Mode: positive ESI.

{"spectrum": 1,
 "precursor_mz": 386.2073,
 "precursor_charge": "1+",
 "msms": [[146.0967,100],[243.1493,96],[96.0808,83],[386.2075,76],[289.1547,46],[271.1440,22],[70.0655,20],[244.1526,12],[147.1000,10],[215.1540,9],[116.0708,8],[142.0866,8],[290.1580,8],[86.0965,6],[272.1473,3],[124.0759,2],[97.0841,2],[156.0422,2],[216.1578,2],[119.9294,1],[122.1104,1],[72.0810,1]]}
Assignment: Best ion formula, uncertain: C21H28N3O4+. (p = 0.65). It comes off at 4.0 min.
Peaks:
m/z 386.2075 precursor
m/z 289.1547 C16H21N2O3+ loss of C5H7NO
m/z 271.1440 C16H19N2O2+
m/z 243.1493 C15H19N2O+
m/z 215.1540 C14H19N2+
m/z 146.0967 C10H12N+
m/z 142.0866 C7H12NO2+
m/z 116.0708 C5H10NO2+
m/z 96.0808 C6H10N+
m/z 86.0965 C5H12N+
m/z 70.0655 C4H8N+

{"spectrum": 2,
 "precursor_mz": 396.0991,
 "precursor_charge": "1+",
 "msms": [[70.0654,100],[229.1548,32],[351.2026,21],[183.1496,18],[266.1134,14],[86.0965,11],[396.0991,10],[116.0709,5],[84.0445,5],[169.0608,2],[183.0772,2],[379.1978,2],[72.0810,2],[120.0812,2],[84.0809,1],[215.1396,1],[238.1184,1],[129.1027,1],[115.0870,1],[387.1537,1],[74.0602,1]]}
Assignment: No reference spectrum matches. No formula scored well. Low-mass fragments fit 116.0709 C5H10NO2+, 86.0965 C5H12N+, 70.0654 C4H8N+. Possible markers: 70.0654 (proline immonium). It comes off at 3.5 min.

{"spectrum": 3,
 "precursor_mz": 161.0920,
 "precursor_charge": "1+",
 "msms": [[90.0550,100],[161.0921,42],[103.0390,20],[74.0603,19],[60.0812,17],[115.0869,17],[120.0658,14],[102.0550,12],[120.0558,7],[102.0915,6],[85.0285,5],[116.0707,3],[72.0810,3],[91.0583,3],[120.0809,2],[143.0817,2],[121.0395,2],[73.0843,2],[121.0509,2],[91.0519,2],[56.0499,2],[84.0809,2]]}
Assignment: Likely alanyl-L-alanine, CC(N)C(=O)NC(C)C(=O)O or a close isomer (C6H12N2O3, [M+H]+). (p = 0.72). It comes off at 3.5 min.
Peaks:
m/z 161.0921 precursor
m/z 120.0658 C4H10NO3+ loss of C2H3N
m/z 115.0869 C5H11N2O+ loss of CH2O2
m/z 103.0390 C4H7O3+ loss of C2H6N2
m/z 102.0915 C5H12NO+ loss of CHNO2
m/z 102.0550 C4H8NO2+ loss of C2H5NO
m/z 90.0550 C3H8NO2+ loss of C3H5NO
m/z 85.0285 C4H5O2+ loss of C2H8N2O
m/z 74.0603 C3H8NO+ loss of C3H5NO2
m/z 60.0812 C3H10N+
Structure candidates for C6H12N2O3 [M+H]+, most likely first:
alanyl-L-alanine, CC(N)C(=O)NC(C)C(=O)O 72%
not listed 28%

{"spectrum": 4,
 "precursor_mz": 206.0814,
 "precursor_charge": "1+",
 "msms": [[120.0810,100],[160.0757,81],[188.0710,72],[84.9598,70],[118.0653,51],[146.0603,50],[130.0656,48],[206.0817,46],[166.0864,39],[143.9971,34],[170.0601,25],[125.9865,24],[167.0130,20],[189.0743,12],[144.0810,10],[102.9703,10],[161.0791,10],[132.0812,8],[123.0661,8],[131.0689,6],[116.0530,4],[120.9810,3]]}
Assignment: Tentatively Indolelactic acid, O=C(O)C(O)Cc1c[nH]c2ccccc12 (C11H11NO3, [M+H]+). Class: Indoles and derivatives. (p = 0.53). It comes off at 4.3 min.
Peaks:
m/z 206.0817 precursor
m/z 188.0710 C11H10NO2+ loss of H2O
m/z 170.0601 C11H8NO+ loss of 2 H2O
m/z 160.0757 C10H10NO+ loss of CH2O2
m/z 146.0603 C9H8NO+ loss of C2H4O2
m/z 144.0810 C10H10N+ loss of CH2O3
m/z 132.0812 C9H10N+ loss of C2H2O3
m/z 130.0656 C9H8N+ loss of C2H4O3
m/z 120.0810 C8H10N+ loss of C3H2O3
m/z 118.0653 C8H8N+ loss of C3H4O3
Structure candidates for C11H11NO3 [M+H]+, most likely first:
Indolelactic acid, O=C(O)C(O)Cc1c[nH]c2ccccc12 53%
not listed 47%

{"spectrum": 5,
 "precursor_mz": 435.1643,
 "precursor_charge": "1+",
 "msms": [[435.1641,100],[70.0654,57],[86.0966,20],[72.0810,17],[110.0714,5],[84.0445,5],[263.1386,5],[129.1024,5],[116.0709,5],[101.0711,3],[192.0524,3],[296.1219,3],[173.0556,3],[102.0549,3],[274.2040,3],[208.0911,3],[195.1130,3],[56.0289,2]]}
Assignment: Likely formula C18H28N4O6 ([M+K]+, ion C18H28KN4O6+). Another ion of the same compound would help confirm this. (p = 0.83). It comes off at 3.6 min.
Peaks:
m/z 435.1641 precursor
m/z 263.1386 C14H19N2O3+
m/z 195.1130 C10H15N2O2+
m/z 173.0556 C6H9N2O4+
m/z 129.1024 C6H13N2O+
m/z 116.0709 C5H10NO2+
m/z 110.0714 C5H8N3+
m/z 102.0549 C4H8NO2+
m/z 101.0711 C4H9N2O+
m/z 86.0966 C5H12N+
m/z 84.0445 C4H6NO+
m/z 72.0810 C4H10N+
m/z 70.0654 C4H8N+

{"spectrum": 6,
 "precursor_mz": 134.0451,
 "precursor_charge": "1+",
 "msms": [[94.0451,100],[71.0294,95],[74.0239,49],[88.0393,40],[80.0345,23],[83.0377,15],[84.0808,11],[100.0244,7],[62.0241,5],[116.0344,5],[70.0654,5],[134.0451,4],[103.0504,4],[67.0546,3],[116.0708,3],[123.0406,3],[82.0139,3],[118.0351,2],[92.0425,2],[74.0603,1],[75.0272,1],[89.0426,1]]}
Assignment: Composition C4H8NO4+; not identified further. Some main peaks are unassigned, so the spectrum may be mixed. It comes off at 4.3 min.

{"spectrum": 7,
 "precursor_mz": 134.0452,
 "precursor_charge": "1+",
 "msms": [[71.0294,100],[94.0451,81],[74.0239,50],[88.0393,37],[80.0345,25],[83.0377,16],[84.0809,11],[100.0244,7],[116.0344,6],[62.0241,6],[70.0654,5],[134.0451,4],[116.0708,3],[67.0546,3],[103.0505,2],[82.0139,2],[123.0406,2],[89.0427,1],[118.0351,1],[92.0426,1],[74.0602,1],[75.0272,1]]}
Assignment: Composition C4H8NO4+; not identified further. Some main peaks are unassigned, so the spectrum may be mixed. It comes off at 3.6 min.

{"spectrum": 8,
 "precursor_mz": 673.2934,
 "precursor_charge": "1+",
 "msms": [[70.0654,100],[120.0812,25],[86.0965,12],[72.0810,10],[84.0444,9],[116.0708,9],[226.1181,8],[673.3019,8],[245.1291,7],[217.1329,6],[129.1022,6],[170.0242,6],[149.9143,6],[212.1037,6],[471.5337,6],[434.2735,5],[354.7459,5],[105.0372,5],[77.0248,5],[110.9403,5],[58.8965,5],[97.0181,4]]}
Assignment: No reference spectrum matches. Tentative formulas, best first: C29H45N4O14+ (score 0.09, explains 74%). Low-mass fragments fit 120.0812 C8H10N+, 116.0708 C5H10NO2+, 86.0965 C5H12N+, 84.0444 C4H6NO+, 72.0810 C4H10N+, 70.0654 C4H8N+. Possible markers: 120.0812 (phenylalanine immonium), 70.0654 (proline immonium). It comes off at 3.9 min.

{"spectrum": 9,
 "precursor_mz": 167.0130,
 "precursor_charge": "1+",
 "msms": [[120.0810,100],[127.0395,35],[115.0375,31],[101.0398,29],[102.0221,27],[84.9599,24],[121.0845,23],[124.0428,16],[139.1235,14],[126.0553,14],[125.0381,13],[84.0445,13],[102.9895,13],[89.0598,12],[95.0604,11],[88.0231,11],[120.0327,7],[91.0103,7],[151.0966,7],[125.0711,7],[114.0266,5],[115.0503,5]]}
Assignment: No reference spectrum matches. No formula scored well. It comes off at 4.2 min.

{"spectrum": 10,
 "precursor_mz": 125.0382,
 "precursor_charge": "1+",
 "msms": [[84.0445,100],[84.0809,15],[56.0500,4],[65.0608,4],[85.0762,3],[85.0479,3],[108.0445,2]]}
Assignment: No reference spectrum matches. No formula scored well. It comes off at 4.0 min.

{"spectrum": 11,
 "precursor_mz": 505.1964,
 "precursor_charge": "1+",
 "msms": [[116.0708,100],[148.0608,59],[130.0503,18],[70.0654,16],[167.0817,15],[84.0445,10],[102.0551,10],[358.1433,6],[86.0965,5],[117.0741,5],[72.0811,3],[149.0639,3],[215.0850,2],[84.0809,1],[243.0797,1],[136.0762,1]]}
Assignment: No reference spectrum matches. Tentative formulas, best first: C20H33N4O9S+ (score 0.08, explains 100%). Low-mass fragments fit 130.0503 C5H8NO3+, 116.0708 C5H10NO2+, 102.0551 C4H8NO2+, 86.0965 C5H12N+, 84.0445 C4H6NO+, 70.0654 C4H8N+. Possible markers: 70.0654 (proline immonium). It comes off at 3.5 min.

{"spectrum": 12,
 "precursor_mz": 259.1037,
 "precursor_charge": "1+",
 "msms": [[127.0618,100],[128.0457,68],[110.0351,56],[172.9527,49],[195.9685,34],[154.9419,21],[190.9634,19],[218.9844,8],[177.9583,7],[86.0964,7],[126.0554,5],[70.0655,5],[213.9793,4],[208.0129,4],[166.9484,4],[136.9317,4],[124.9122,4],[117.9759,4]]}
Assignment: [M+H]+ of C9H14N4O5; a weak lead is Acadesine, NC(=O)c1ncn(C2OC(CO)C(O)C2O)c1N or something close to it. (p = 0.60). It comes off at 4.2 min.
Peaks:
m/z 128.0457 C4H6N3O2+
m/z 127.0618 C4H7N4O+
m/z 126.0554 C6H8NO2+
m/z 110.0351 C4H4N3O+
m/z 86.0964 C5H12N+
m/z 70.0655 C4H8N+
Structure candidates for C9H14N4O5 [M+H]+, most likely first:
Acadesine, NC(=O)c1ncn(C2OC(CO)C(O)C2O)c1N 47%
not listed 53%

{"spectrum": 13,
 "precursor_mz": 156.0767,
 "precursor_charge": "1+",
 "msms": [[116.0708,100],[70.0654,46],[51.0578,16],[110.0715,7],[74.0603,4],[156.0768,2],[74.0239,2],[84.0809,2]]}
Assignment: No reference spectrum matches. Tentative formulas, best first: C6H10N3O2+ (score 0.87, explains 85%). The first would be C6H9N3O2 as [M+H]+. Under C6H10N3O2+: assigned ions: 116.0708 C5H10NO2+, 110.0715 C5H8N3+, 70.0654 C4H8N+. It comes off at 3.6 min.

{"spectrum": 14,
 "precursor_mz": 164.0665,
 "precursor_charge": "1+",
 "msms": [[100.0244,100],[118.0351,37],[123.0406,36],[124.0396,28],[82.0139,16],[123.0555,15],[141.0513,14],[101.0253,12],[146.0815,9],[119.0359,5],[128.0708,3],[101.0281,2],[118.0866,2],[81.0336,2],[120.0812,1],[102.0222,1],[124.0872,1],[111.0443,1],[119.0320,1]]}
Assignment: Likely magnesium adduct ion: MgC6H10N3O+. (p = 0.56). It comes off at 3.5 min.

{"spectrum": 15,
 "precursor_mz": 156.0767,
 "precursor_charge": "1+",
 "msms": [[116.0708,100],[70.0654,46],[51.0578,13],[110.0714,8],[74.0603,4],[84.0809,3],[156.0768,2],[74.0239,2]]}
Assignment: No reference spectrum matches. Tentative formulas, best first: C6H10N3O2+ (score 0.88, explains 87%). The first would be C6H9N3O2 as [M+H]+. Under C6H10N3O2+: peaks explained: 116.0708 C5H10NO2+, 110.0714 C5H8N3+, 70.0654 C4H8N+. It comes off at 4.0 min.

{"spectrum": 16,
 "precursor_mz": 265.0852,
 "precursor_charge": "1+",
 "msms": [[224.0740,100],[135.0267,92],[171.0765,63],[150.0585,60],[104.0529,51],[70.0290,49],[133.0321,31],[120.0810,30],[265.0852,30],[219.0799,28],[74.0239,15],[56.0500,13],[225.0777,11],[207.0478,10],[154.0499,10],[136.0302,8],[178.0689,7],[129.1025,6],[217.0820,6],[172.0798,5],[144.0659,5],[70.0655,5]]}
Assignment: Likely formula C9H16N2O5S ([M+H]+, ion C9H17N2O5S+). (p = 0.93). It comes off at 3.6 min.
Peaks:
m/z 265.0852 precursor
m/z 219.0799 C8H15N2O3S+ loss of CH2O2
m/z 217.0820 C8H13N2O5+ loss of CH4S
m/z 171.0765 C7H11N2O3+ loss of C2H6O2S
m/z 154.0499 C7H8NO3+
m/z 150.0585 C5H12NO2S+
m/z 144.0659 C6H10NO3+
m/z 135.0267 C8H7S+
m/z 133.0321 C5H9O2S+
m/z 129.1025 C6H13N2O+
m/z 120.0810 C8H10N+
m/z 104.0529 C4H10NS+
m/z 74.0239 C2H4NO2+
m/z 70.0655 C4H8N+
m/z 70.0290 C3H4NO+
m/z 56.0500 C3H6N+
Structure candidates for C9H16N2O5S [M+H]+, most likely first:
CSCCC(NC(=O)CC(N)C(=O)O)C(=O)O 53%
not listed 47%

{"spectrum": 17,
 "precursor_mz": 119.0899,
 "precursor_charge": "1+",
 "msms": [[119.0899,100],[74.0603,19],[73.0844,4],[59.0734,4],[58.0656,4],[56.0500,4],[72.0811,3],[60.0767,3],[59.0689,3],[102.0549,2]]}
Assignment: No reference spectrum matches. No formula scored well. Losses from the precursor: CH2O2 to 73.0844, C2H4O2 to 59.0689. It comes off at 3.9 min.

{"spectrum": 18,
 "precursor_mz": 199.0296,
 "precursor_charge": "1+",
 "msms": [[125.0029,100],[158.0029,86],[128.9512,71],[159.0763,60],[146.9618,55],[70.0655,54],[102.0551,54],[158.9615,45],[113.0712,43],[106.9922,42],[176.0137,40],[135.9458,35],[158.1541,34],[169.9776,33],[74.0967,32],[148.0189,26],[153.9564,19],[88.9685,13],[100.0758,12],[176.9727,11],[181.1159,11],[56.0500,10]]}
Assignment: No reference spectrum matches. No formula scored well. Low-mass fragments fit 56.0500 C3H6N+. It comes off at 4.3 min.

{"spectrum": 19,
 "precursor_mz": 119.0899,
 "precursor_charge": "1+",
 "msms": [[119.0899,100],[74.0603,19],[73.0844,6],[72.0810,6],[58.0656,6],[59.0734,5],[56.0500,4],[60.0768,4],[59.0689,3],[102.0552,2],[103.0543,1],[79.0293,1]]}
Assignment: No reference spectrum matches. No formula scored well. Losses from the precursor: CH2O2 to 73.0844. It comes off at 3.5 min.

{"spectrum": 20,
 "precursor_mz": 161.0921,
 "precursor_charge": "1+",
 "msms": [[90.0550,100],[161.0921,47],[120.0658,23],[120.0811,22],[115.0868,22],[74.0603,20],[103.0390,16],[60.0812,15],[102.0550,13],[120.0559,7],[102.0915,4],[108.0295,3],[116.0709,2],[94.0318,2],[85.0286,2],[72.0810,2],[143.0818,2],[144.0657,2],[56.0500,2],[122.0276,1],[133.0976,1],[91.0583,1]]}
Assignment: Likely alanyl-L-alanine, CC(N)C(=O)NC(C)C(=O)O or a close isomer (C6H12N2O3, [M+H]+). Class: Carboxylic acids and derivatives. (p = 0.71). It comes off at 4.1 min.
Peaks:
m/z 161.0921 precursor
m/z 120.0658 C4H10NO3+ loss of C2H3N
m/z 115.0868 C5H11N2O+ loss of CH2O2
m/z 103.0390 C4H7O3+ loss of C2H6N2
m/z 102.0915 C5H12NO+ loss of CHNO2
m/z 102.0550 C4H8NO2+ loss of C2H5NO
m/z 90.0550 C3H8NO2+ loss of C3H5NO
m/z 74.0603 C3H8NO+ loss of C3H5NO2
m/z 60.0812 C3H10N+
Structure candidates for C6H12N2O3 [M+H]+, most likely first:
alanyl-L-alanine, CC(N)C(=O)NC(C)C(=O)O 71%
not listed 29%

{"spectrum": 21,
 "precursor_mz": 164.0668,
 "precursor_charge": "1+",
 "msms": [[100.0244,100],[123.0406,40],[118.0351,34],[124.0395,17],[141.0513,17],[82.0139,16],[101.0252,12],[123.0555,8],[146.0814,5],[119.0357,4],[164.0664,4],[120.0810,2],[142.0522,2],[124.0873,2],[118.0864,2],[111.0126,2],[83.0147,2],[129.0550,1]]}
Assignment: Likely magnesium adduct ion: MgC6H10N3O+. (p = 0.56). It comes off at 4.0 min.

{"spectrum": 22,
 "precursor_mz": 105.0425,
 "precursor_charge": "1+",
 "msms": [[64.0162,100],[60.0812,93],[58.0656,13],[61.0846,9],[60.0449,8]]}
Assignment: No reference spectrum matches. No formula scored well. Low-mass fragments fit 60.0449 C2H6NO+. It comes off at 4.0 min.

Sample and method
Organism or sample type: Staphylococcus aureus
MS platform: Q Exactive
Preparation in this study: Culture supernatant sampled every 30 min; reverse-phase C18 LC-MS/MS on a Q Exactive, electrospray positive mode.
Sample metadata: strain: USA300; time: 210 min; medium: RPMI + 10% LB; material: culture supernatant; method: C18 reverse phase, positive ESI, Q Exactive
Data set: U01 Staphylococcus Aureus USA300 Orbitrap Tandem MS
Keywords: RPMI, CA-MHB, Exometabolomics
